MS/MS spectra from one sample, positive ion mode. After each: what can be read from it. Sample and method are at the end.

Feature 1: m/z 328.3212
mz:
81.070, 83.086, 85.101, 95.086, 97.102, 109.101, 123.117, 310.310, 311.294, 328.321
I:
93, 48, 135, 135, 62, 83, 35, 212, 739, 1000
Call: Likely NAE 18:0, CCCCCCCCCCCCCCCCCC(=O)NCCO or a close isomer (C20H41NO2, [M+H]+). Class: Organonitrogen compounds. Estimated probability 0.82. Retention 6.5 min.
Fragment ions: 81.070 C6H9+; 83.086 C6H11+; 85.101 C6H13+; 95.086 C7H11+; 97.102 C7H13+; 109.101 C8H13+; 123.117 C9H15+; 310.310 C20H40NO+ loss of H2O; 311.294 C20H39O2+ loss of NH3; 328.321 C20H42NO2+ (precursor)
Chance of each structure for C20H41NO2 [M+H]+: NAE 18:0, CCCCCCCCCCCCCCCCCC(=O)NCCO: 82%; other: 18%

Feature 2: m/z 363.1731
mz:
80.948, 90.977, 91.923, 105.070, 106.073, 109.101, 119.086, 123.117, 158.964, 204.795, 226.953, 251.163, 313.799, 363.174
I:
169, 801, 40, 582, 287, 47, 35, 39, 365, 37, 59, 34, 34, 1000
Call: Composition C20H28O4P+; not identified further. May be an in-source fragment. Retention 6.5 min.

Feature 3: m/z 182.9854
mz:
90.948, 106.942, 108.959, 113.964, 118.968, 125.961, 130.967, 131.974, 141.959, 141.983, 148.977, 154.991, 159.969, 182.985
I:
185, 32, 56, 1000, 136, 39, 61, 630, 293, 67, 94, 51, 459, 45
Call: Reads as inorganic or metal-containing ion. Estimated probability 0.80. Retention 6.5 min.

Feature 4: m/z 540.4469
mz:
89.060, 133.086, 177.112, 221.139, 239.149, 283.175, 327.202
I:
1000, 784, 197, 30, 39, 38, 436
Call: [M+NH4]+ of C28H58O8; a weak lead is CCCCCCCCCCCCCCOCCOCCOCCOCCOCCOCCOCCO or something close to it. Class: Organooxygen compounds. Estimated probability 0.61. Retention 6.3 min.
Fragment ions: 327.202 C14H31O8+
Chance of each structure for C28H58O8 [M+NH4]+: CCCCCCCCCCCCCCOCCOCCOCCOCCOCCOCCOCCO: 61%; other: 39%

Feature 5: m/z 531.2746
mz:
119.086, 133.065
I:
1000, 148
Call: Formula candidates: C33H39O6+, score 0.81. Under C33H39O6+: peaks explained: 133.065 C9H9O+, 119.086 C9H11+. Retention 6.5 min.

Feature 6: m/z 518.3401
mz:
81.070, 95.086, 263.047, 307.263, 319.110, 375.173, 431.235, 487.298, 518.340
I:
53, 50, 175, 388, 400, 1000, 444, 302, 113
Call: Neutral losses: CH5N to 487.298. Fragments with one fitting formula: 95.086 C7H11+, 81.070 C6H9+. Formula candidates: C30H49NO4P+, score 0.45. Retention 6.4 min.

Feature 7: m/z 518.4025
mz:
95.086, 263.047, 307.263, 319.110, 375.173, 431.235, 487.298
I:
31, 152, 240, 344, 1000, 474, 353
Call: Composition C26H57NNaO7+; not identified further. Another ion of the same compound would help confirm this. Some main peaks are unassigned, so the spectrum may be mixed. Retention 6.4 min.

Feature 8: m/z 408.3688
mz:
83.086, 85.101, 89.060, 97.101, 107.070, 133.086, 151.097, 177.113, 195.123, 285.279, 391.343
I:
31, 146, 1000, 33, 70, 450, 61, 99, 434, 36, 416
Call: [M+NH4]+ of C22H46O5; a weak lead is 2-[2-[2-(2-tetradecoxyethoxy)ethoxy]ethoxy]ethanol, CCCCCCCCCCCCCCOCCOCCOCCOCCO or something close to it. Class: Organooxygen compounds. Estimated probability 0.69. Retention 6.5 min.
Fragment ions: 85.101 C6H13+; 107.070 C4H11O3+; 151.097 C6H15O4+; 195.123 C8H19O5+; 391.343 C22H47O5+ loss of NH3
Chance of each structure for C22H46O5 [M+NH4]+: 2-[2-[2-(2-tetradecoxyethoxy)ethoxy]ethoxy]ethanol, CCCCCCCCCCCCCCOCCOCCOCCOCCO: 69%; other: 31%

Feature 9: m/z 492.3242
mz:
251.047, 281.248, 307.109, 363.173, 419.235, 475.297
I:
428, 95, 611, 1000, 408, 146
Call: Tentatively bis(2,4-ditert-butylphenyl) hydrogen phosphate, CC(C)(C)c1ccc(OP(=O)(O)Oc2ccc(C(C)(C)C)cc2C(C)(C)C)c(C(C)(C)C)c1 (C28H43O4P, [M+NH4]+). Class: Organic phosphoric acids and derivatives. Estimated probability 0.63. Retention 6.3 min.
Fragment ions: 251.047 C12H12O4P+; 307.109 C16H20O4P+; 363.173 C20H28O4P+; 419.235 C24H36O4P+ loss of C4H11N; 475.297 C28H44O4P+ loss of NH3
Chance of each structure for C28H43O4P [M+NH4]+: bis(2,4-ditert-butylphenyl) hydrogen phosphate, CC(C)(C)c1ccc(OP(=O)(O)Oc2ccc(C(C)(C)C)cc2C(C)(C)C)c(C(C)(C)C)c1: 63%; bis(2,6-ditert-butylphenyl) hydrogen phosphate, CC(C)(C)c1cccc(C(C)(C)C)c1OP(=O)(O)Oc1c(C(C)(C)C)cccc1C(C)(C)C: 4%; bis(3,5-ditert-butylphenyl) hydrogen phosphate, CC(C)(C)c1cc(OP(=O)(O)Oc2cc(C(C)(C)C)cc(C(C)(C)C)c2)cc(C(C)(C)C)c1: 3%; other: 30%

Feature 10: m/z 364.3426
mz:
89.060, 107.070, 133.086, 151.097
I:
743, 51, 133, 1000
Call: [M+NH4]+ of C20H42O4; a weak lead is 2-[2-(2-tetradecoxyethoxy)ethoxy]ethanol, CCCCCCCCCCCCCCOCCOCCOCCO or something close to it. Class: Organooxygen compounds. Estimated probability 0.60. Retention 6.4 min.
Fragment ions: 107.070 C4H11O3+; 151.097 C6H15O4+
Chance of each structure for C20H42O4 [M+NH4]+: 2-[2-(2-tetradecoxyethoxy)ethoxy]ethanol, CCCCCCCCCCCCCCOCCOCCOCCO: 60%; other: 40%

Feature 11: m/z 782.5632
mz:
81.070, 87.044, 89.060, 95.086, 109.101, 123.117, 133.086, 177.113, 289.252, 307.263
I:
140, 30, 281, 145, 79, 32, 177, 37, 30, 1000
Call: Likely formula C40H76O13 ([M+NH4]+, ion C40H80NO13+). Estimated probability 0.80. Retention 6.3 min.
Fragment ions: 81.070 C6H9+; 89.060 C4H9O2+; 95.086 C7H11+; 109.101 C8H13+; 133.086 C6H13O3+; 307.263 C20H35O2+
Chance of each structure for C40H76O13 [M+NH4]+: CCCCCC=CCC=CCCCCCCCC(=O)OCCOCCOCCOCCOCCOCCOCCOCCOCCOCCOCCO (in silico): 20%; other: 80%

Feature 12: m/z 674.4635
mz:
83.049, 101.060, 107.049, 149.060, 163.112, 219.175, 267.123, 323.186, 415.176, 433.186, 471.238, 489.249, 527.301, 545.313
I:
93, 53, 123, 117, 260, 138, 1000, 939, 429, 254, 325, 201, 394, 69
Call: Likely CC(C)(C)c1cc(CCC(=O)OCC(CO)(CO)COC(=O)CCc2cc(C(C)(C)C)c(O)c(C(C)(C)C)c2)cc(C(C)(C)C)c1O (C39H60O8, [M+NH4]+). Class: Benzene and substituted derivatives. Estimated probability 0.77. Retention 6.4 min.
Fragment ions: 83.049 C5H7O+; 101.060 C5H9O2+; 107.049 C7H7O+ hydroxybenzyl; 149.060 C9H9O2+; 163.112 C11H15O+; 219.175 C15H23O+ (*Cc1cc(C(C)(C)C)c(O)c(C(C)(C)C)c1); 267.123 C14H19O5+; 323.186 C18H27O5+; 433.186 C23H29O8+; 489.249 C27H37O8+; 545.313 C31H45O8+
Chance of each structure for C39H60O8 [M+NH4]+: CC(C)(C)c1cc(CCC(=O)OCC(CO)(CO)COC(=O)CCc2cc(C(C)(C)C)c(O)c(C(C)(C)C)c2)cc(C(C)(C)C)c1O: 77%; other: 23%

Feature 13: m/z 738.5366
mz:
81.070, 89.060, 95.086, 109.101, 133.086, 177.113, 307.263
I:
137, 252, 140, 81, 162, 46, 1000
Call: [M+NH4]+ of C38H72O12; a weak lead is CCCCCC=CCC=CCCCCCCCC(=O)OCCOCCOCCOCCOCCOCCOCCOCCOCCOCCO or something close to it. Estimated probability 0.66. Retention 6.3 min.
Fragment ions: 81.070 C6H9+; 89.060 C4H9O2+; 95.086 C7H11+; 109.101 C8H13+; 133.086 C6H13O3+; 177.113 C8H17O4+; 307.263 C20H35O2+
Chance of each structure for C38H72O12 [M+NH4]+: CCCCCC=CCC=CCCCCCCCC(=O)OCCOCCOCCOCCOCCOCCOCCOCCOCCOCCO: 66%; other: 34%

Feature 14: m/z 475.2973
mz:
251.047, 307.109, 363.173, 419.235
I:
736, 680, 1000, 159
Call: Tentatively bis(2,4-ditert-butylphenyl) hydrogen phosphate, CC(C)(C)c1ccc(OP(=O)(O)Oc2ccc(C(C)(C)C)cc2C(C)(C)C)c(C(C)(C)C)c1 (C28H43O4P, [M+H]+). Class: Organic phosphoric acids and derivatives. Estimated probability 0.51. Retention 6.3 min.
Fragment ions: 251.047 C12H12O4P+; 307.109 C16H20O4P+; 363.173 C20H28O4P+; 419.235 C24H36O4P+ loss of C4H8
Chance of each structure for C28H43O4P [M+H]+: bis(2,4-ditert-butylphenyl) hydrogen phosphate, CC(C)(C)c1ccc(OP(=O)(O)Oc2ccc(C(C)(C)C)cc2C(C)(C)C)c(C(C)(C)C)c1: 51%; other: 49%

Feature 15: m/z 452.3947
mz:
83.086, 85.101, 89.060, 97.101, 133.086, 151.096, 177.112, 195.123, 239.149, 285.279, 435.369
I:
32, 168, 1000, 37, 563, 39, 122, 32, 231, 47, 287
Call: [M+NH4]+ of C24H50O6; a weak lead is CCCCCCCCCCCCCCOCCOCCOCCOCCOCCO or something close to it. Class: Organooxygen compounds. Estimated probability 0.55. Retention 6.4 min.
Fragment ions: 85.101 C6H13+; 239.149 C10H23O6+; 435.369 C24H51O6+ loss of NH3
Chance of each structure for C24H50O6 [M+NH4]+: CCCCCCCCCCCCCCOCCOCCOCCOCCOCCO: 55%; other: 45%

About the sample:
Sample origin: Homo sapiens
Mass spectrometer: Q Exactive
Study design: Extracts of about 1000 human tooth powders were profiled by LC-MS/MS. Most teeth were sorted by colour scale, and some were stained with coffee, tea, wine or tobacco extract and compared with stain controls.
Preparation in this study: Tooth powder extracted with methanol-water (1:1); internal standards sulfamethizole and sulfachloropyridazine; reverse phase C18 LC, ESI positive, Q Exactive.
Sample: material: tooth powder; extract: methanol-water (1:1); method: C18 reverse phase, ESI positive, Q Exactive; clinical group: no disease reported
Dataset: phase2 1000 teeth
